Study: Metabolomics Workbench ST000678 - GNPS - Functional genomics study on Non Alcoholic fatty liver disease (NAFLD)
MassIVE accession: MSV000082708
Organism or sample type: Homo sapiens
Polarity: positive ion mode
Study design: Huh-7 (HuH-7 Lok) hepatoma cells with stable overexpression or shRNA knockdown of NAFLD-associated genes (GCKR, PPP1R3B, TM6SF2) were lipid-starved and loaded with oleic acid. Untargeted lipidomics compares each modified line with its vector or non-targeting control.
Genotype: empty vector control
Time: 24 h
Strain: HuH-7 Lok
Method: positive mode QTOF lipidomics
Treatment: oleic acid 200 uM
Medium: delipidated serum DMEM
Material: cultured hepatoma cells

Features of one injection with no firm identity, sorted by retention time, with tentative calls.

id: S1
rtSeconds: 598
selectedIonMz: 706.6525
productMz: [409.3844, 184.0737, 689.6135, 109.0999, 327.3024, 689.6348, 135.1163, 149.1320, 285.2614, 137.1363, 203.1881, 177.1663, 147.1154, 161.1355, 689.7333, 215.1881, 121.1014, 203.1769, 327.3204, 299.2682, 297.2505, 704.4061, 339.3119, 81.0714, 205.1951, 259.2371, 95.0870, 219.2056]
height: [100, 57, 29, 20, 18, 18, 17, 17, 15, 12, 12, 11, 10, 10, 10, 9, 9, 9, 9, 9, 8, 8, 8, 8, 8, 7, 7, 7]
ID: Fragments with one fitting formula: 149.1320 C11H17+, 135.1163 C10H15+, 121.1014 C9H13+.

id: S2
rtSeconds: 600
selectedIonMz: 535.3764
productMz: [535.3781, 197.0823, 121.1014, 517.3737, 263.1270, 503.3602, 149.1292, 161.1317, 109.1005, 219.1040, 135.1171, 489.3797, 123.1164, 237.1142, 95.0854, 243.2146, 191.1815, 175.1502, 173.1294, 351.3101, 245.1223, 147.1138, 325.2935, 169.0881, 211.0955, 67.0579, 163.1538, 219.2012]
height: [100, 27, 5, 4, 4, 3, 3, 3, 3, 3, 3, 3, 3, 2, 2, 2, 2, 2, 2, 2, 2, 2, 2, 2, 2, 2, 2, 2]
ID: Fragments with one fitting formula: 161.1317 C12H17+, 135.1171 C10H15+, 123.1164 C9H15+, 121.1014 C9H13+, 109.1005 C8H13+, 95.0854 C7H11+.

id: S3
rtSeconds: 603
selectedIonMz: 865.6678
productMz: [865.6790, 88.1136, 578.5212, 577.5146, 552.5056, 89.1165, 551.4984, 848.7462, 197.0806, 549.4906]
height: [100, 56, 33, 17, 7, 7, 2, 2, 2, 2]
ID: Ion formula probably C53H94KO6+. This ion alone may not settle the call.

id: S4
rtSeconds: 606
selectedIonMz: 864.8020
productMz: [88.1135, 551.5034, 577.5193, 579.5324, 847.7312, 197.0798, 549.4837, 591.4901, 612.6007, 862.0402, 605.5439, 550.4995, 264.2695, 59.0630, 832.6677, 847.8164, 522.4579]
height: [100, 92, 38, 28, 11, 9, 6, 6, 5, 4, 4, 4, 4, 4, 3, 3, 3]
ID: Composition C54H106NO6+; not identified further. This scan alone may not settle the call.
Annotated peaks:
  579.5324 C37H71O4+
  577.5193 C37H69O4+
  551.5034 C35H67O4+
  197.0798 C10H13O4+

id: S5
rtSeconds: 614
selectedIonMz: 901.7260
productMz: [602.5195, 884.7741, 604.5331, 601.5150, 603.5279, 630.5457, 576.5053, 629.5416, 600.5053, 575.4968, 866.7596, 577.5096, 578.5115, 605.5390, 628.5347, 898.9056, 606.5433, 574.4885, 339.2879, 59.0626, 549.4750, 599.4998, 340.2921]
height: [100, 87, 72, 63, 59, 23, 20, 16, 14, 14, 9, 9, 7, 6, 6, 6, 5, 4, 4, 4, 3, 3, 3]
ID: Composition C57H98NaO6+; not identified further. This ion alone may not settle the call.

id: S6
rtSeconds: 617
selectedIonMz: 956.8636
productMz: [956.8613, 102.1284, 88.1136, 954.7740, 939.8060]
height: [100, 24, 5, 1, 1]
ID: Ion formula probably C61H114NO6+.

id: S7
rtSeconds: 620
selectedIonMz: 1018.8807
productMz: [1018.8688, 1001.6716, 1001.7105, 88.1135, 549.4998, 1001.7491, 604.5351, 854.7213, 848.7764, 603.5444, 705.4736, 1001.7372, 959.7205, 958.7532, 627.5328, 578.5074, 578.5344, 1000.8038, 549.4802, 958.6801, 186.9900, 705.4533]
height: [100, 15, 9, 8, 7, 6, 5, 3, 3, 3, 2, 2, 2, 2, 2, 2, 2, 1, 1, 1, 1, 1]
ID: Ion formula probably C66H116NO6+. This scan alone may not settle the call.

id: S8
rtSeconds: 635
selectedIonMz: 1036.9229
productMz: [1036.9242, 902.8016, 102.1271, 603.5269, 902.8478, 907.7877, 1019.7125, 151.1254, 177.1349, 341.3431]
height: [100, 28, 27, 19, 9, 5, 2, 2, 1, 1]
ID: Ion formula probably C67H122NO6+.

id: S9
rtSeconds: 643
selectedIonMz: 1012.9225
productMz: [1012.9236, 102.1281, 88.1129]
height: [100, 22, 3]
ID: Ion formula probably C65H122NO6+.

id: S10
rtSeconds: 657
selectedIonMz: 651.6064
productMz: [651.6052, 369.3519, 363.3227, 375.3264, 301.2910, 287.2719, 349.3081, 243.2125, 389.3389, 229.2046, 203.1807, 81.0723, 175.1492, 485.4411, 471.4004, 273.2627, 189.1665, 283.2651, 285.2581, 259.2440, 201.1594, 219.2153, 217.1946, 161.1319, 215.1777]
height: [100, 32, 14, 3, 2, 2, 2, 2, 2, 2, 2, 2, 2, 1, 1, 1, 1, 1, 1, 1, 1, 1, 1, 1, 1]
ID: Likely the lipid CE 18:1 (C45H78O2, [M+H]+). This scan alone may not settle the call.
Annotated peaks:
  651.6052 C45H79O2+ precursor
  389.3389 C26H45O2+
  375.3264 C25H43O2+
  369.3519 C27H45+
  349.3081 C23H41O2+
  287.2719 C21H35+

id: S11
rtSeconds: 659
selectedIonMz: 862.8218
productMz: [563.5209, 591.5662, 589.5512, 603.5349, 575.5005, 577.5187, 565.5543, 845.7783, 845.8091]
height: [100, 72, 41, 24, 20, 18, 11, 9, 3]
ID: Composition C55H108NO5+; not identified further.

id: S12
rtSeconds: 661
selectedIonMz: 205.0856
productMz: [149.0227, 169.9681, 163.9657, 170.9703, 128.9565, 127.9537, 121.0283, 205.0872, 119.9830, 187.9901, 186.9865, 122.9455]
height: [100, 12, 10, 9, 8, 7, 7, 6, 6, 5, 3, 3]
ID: Likely Monobutyl phthalate, CCCCOC(=O)c1ccccc1C(=O)O or a close isomer (C12H14O4, [M+H-H2O]+).
Possible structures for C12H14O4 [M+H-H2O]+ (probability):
  Monobutyl phthalate, CCCCOC(=O)c1ccccc1C(=O)O: 0.39
  other: 0.61
Annotated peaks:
  205.0872 C12H13O3+ precursor
  149.0227 C8H5O3+
  121.0283 C7H5O2+

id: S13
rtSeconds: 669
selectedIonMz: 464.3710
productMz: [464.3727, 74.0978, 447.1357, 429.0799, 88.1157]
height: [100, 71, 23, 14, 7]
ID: Ion formula probably C28H50NO4+. This scan alone may not settle the call.

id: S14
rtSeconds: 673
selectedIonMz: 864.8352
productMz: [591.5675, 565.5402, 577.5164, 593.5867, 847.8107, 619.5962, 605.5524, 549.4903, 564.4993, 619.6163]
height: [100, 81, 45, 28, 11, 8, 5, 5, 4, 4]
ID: Ion formula probably C55H110NO5+.
Annotated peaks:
  847.8107 C55H107O5+
  593.5867 C39H77O3+
  591.5675 C39H75O3+

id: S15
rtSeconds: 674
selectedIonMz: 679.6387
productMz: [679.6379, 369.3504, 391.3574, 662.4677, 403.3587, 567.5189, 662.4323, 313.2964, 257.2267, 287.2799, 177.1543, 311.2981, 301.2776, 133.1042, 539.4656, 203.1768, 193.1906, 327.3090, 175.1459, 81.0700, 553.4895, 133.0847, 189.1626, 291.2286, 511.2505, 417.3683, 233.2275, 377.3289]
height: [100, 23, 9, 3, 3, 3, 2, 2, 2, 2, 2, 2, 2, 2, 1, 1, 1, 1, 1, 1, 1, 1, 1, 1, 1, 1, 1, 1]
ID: Likely the lipid CE 20:1 (C47H82O2, [M+H]+).
Annotated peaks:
  679.6379 C47H83O2+ precursor
  403.3587 C27H47O2+
  391.3574 C26H47O2+
  369.3504 C27H45+
  257.2267 C19H29+
  233.2275 C17H29+
  189.1626 C14H21+
  81.0700 C6H9+
